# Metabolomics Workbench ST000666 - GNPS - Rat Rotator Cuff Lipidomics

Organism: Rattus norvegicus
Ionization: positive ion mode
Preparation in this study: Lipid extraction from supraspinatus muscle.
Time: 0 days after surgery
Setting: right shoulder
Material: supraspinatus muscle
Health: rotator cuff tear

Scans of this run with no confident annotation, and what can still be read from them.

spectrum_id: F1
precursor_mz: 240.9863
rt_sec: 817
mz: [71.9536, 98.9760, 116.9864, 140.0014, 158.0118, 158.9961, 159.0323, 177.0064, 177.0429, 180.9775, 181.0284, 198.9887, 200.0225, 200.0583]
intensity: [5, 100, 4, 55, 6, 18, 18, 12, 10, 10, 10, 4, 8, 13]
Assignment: Likely metal adduct ion. Confidence 0.51.

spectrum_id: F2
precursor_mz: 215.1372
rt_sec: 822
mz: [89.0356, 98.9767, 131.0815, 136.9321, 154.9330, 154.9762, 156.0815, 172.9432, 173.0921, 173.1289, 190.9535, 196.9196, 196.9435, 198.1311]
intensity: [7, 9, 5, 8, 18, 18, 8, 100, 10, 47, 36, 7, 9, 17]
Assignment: Small ions: 173.0921 C7H13N2O3+, 131.0815 C5H11N2O2+. Formula: undetermined. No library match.

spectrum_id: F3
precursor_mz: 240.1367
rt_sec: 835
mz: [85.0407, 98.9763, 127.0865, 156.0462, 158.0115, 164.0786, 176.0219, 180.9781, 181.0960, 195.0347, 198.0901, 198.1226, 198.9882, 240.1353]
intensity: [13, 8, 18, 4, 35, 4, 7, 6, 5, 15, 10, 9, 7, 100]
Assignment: Neutral losses: C3H6 to 198.0901. Small ions: 85.0407 C3H5N2O+. Formula: undetermined. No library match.
